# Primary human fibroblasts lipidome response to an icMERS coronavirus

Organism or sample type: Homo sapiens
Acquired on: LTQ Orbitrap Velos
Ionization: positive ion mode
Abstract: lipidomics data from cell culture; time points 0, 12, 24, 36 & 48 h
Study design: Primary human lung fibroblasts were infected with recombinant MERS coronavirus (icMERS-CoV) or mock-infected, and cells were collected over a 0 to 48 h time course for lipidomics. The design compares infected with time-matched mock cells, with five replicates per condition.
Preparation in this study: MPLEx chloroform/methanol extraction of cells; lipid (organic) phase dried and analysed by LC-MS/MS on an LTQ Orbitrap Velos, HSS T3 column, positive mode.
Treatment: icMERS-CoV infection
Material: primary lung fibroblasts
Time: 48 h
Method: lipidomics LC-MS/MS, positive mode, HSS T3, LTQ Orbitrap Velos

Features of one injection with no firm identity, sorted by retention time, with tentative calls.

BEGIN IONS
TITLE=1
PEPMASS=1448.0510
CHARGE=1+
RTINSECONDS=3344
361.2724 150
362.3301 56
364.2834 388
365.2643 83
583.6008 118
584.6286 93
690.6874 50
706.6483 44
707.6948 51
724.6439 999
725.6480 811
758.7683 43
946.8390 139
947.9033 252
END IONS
Ion formula probably C82H149N2O14P2+. This ion alone may not settle the call. Much of the strong signal is not assigned to this ion.

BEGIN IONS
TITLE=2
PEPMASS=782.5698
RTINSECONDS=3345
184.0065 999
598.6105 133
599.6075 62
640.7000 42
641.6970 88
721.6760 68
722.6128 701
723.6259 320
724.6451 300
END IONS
Ion formula probably C44H81NO8P+. Much of the strong signal is not assigned to this ion.

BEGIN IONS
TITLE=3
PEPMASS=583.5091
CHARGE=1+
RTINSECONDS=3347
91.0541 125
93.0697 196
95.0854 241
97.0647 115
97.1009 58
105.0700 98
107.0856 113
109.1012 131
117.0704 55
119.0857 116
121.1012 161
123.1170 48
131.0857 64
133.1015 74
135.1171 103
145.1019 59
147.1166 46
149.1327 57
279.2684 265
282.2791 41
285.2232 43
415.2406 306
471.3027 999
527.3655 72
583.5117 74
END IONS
Low-mass fragments fit 149.1327 C11H17+, 145.1019 C11H13+, 135.1171 C10H15+, 133.1015 C10H13+, 131.0857 C10H11+, 121.1012 C9H13+, 119.0857 C9H11+, 117.0704 C9H9+, 109.1012 C8H13+, 107.0856 C8H11+, 105.0700 C8H9+, 97.1009 C7H13+, 97.0647 C6H9O+, 95.0854 C7H11+, 93.0697 C7H9+, 91.0541 C7H7+.

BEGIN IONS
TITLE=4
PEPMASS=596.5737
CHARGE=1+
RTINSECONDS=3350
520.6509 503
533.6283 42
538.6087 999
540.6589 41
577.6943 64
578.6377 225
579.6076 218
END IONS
Reads as inorganic or metal-containing ion. (p = 0.65)

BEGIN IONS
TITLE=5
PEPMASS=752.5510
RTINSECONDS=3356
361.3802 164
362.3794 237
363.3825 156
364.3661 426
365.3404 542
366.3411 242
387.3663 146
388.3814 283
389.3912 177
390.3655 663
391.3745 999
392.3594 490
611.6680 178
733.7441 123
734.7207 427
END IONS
Ion formula probably C43H77NO7P+. The selected precursor is its M+2 isotope peak.

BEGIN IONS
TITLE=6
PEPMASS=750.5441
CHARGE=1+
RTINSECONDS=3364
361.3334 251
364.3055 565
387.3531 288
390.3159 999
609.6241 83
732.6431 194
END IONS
The ion is C43H77NO7P+. Class: Glycerophospholipids. A better scan would help confirm this. (p = 0.97).
Peak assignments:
361.3334 = C24H43NO+•
390.3159 = C28H40N+

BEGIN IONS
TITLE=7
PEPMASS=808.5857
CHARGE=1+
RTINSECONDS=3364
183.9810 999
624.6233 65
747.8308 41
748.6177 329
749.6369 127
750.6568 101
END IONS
Ion formula probably C46H83NO8P+. A better scan would help confirm this.

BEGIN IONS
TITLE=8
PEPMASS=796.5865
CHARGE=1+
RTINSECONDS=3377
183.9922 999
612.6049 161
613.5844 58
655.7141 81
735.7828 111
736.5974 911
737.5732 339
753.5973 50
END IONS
Ion formula probably C45H83NO8P+.
Peak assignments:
183.9922 = C7H5O4P+•
737.5732 = C43H80NO6P+•

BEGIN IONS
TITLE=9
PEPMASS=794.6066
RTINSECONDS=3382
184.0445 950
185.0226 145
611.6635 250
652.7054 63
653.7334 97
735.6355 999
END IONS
The ion is C46H85NO7P+. A better scan would help confirm this.

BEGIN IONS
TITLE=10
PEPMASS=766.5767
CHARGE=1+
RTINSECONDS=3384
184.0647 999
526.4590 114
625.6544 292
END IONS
A weak lead: PC 36:3, C44H82NO8P, [M+H-H2O]+. (p = 0.57)

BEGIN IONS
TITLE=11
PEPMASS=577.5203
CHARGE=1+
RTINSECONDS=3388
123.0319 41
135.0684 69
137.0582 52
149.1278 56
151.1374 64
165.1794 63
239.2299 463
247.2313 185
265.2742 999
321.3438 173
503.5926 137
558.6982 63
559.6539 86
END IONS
The ion is C37H69O4+. A better scan would help confirm this. Much of the strong signal is not assigned to this ion.

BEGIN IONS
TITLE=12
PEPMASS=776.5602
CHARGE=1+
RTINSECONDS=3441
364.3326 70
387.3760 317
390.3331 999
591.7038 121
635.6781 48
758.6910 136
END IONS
The ion is C45H79NO7P+. A better scan would help confirm this.

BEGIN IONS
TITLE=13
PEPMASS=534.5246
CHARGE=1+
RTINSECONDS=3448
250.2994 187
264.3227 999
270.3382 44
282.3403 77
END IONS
The ion is C35H68NO2+. A better scan would help confirm this. Much of the strong signal is not assigned to this ion.

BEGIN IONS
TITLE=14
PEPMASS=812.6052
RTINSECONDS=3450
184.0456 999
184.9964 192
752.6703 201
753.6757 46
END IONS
Ion formula probably C46H85NO8P+. The selected precursor is its M+2 isotope peak.

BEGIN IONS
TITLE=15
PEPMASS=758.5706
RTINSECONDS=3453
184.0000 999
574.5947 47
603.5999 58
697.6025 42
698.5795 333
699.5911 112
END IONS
Ion C42H81NO8P+, likely [M+H]+ of C42H80NO8P; structure open. Class: Glycerophospholipids. A better scan would help confirm this. (p = 0.74).
Peak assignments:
184.0000 = C3H7NO6P+
574.5947 = C39H76NO+ (loss of C3H5O7P)

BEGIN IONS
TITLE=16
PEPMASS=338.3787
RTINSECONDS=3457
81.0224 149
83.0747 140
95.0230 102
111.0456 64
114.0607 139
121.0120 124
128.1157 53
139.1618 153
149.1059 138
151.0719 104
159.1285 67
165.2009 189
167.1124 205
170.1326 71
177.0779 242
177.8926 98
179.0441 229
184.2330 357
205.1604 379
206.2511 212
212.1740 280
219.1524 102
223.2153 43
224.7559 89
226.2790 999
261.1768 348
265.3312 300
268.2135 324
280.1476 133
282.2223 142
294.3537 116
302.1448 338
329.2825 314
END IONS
Ion formula probably C23H48N+. A better scan would help confirm this.
